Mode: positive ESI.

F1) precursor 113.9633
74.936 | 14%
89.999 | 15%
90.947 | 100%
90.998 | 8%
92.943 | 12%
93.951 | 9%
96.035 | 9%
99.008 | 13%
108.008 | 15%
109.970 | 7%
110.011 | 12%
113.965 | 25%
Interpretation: Reads as iron adduct ion (FeC2H4NO+). This scan alone may not settle the call. Elutes at 12.2 min.

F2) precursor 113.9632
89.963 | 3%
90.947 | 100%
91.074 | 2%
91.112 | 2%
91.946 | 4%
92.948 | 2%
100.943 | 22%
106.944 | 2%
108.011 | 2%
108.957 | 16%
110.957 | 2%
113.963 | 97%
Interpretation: Reads as inorganic or metal-containing ion. Elutes at 12.6 min.

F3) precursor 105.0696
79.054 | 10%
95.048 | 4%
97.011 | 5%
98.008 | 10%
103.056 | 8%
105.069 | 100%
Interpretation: The ion is C8H9+. Elutes at 12.1 min.

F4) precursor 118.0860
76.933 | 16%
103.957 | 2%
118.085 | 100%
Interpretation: Tentative composition C5H12NO2+. This scan alone may not settle the call. Elutes at 12.3 min.

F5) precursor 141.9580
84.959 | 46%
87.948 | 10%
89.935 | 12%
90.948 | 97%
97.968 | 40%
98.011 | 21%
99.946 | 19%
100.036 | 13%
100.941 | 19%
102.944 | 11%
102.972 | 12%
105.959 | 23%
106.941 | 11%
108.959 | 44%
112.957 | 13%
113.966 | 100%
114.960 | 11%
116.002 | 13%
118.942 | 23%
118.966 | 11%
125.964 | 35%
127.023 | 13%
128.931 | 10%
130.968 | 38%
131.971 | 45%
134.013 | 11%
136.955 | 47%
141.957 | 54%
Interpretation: Reads as inorganic or metal-containing ion. This scan alone may not settle the call. Elutes at 12.6 min.

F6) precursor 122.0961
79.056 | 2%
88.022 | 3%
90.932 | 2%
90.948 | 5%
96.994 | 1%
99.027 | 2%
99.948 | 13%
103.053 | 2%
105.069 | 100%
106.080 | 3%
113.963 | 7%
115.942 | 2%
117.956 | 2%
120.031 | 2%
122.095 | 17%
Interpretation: The ion is C8H12N+. This scan alone may not settle the call. Elutes at 12.7 min.
Annotated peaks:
m/z 105.069 C8H9+ (NH3 lost)
m/z 122.095 precursor

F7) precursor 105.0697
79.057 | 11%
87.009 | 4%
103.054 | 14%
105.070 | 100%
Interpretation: The ion is C8H9+. This scan alone may not settle the call. Elutes at 11.7 min.

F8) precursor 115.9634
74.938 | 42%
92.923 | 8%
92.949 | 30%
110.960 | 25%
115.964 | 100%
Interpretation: Reads as inorganic or metal-containing ion. Elutes at 12.0 min.

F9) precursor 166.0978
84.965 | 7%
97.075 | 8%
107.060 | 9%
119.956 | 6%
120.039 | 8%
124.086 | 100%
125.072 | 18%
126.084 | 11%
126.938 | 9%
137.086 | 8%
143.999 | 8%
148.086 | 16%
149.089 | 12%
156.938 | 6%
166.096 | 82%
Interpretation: C8H12N3O+; most likely C8H11N3O as [M+H]+. No structure assigned. Likely class: Organonitrogen compounds. This scan alone may not settle the call. Elutes at 12.1 min.
Annotated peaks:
m/z 97.075 C5H9N2+ (C3H3NO lost)
m/z 107.060 C6H7N2+ (C2H5NO lost)
m/z 124.086 C6H10N3+ (C2H2O lost)
m/z 125.072 C6H9N2O+ (C2H3N lost)
m/z 148.086 C8H10N3+ (H2O lost)
m/z 166.096 precursor

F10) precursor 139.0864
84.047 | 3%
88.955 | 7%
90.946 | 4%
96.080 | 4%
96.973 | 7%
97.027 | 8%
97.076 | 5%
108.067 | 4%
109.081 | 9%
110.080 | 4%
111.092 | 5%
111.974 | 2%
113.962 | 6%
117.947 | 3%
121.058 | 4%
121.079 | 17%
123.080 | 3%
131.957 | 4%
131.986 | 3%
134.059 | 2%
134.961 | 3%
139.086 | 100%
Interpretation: Tentative composition C7H11N2O+. Elutes at 12.8 min.

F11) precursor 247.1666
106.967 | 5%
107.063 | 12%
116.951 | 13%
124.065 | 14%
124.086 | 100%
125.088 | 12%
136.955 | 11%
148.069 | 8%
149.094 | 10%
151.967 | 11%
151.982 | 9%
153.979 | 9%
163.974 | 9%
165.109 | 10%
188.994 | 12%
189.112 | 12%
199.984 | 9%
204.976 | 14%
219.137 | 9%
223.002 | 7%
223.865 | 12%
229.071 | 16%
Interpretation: The ion is C12H19N6+. This scan alone may not settle the call. Elutes at 12.0 min.

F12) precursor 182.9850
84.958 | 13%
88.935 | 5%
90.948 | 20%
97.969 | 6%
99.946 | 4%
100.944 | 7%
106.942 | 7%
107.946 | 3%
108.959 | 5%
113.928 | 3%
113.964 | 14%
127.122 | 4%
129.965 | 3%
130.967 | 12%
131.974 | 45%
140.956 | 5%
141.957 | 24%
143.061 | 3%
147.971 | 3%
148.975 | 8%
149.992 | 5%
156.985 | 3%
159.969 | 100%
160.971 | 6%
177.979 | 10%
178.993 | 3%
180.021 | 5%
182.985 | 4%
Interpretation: Reads as inorganic or metal-containing ion. Elutes at 12.6 min.

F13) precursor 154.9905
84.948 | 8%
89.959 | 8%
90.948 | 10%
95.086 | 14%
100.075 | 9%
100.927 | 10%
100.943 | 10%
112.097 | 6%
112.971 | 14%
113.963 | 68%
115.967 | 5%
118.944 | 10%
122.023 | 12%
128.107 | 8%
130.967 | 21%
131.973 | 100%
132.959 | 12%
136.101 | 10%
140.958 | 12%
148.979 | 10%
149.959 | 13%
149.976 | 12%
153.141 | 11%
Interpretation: Reads as inorganic or metal-containing ion. This scan alone may not settle the call. Elutes at 12.7 min.

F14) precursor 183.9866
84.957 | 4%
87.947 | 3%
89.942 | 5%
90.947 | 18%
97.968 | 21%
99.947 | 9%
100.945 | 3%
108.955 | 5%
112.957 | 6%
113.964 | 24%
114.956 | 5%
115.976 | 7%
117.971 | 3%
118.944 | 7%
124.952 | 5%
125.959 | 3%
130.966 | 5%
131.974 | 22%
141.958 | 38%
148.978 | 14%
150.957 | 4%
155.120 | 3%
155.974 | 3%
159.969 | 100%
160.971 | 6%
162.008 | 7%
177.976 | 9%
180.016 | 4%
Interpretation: Reads as inorganic or metal-containing ion. Elutes at 12.7 min.

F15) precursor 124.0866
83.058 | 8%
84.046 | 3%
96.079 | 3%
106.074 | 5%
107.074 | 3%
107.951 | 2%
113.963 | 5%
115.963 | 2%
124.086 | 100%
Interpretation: Tentative composition C6H10N3+. Elutes at 11.6 min.

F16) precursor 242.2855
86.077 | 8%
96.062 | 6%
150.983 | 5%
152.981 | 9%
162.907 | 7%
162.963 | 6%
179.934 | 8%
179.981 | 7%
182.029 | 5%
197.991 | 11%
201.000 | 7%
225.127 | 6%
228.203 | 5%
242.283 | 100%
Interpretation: Tentative composition C16H36N+. This scan alone may not settle the call. Elutes at 11.7 min.

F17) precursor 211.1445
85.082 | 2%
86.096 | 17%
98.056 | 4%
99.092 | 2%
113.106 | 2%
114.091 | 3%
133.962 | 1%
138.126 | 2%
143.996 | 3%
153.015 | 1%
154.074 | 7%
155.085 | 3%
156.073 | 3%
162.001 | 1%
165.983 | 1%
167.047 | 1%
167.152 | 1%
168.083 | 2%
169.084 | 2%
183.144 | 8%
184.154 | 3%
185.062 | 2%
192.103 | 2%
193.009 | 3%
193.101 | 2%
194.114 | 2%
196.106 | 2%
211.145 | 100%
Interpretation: [M+H]+ of C11H18N2O2; a weak lead is Cyclo(proline-leucine), CC(C)CC1NC(=O)C2CCCN2C1=O or something close to it. Elutes at 12.4 min.

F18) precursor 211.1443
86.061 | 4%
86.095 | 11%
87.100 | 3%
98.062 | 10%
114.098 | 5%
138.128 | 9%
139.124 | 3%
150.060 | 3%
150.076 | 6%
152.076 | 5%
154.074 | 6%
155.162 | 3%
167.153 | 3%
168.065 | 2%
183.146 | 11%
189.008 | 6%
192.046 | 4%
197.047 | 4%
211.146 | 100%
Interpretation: [M+H]+ of C11H18N2O2; a weak lead is Cyclo(proline-leucine), CC(C)CC1NC(=O)C2CCCN2C1=O or something close to it. Elutes at 11.9 min.

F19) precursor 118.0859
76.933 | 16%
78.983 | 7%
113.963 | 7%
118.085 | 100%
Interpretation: Tentative composition C5H12NO2+. Elutes at 11.6 min.

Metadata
Organism: Klebsiella pneumoniae
Acquired on: maXis 4G
Medium: tryptic soy broth
Material: culture supernatant
Extract: solid-phase extraction, methanol eluate
Study: AMG Bloom Attack
MassIVE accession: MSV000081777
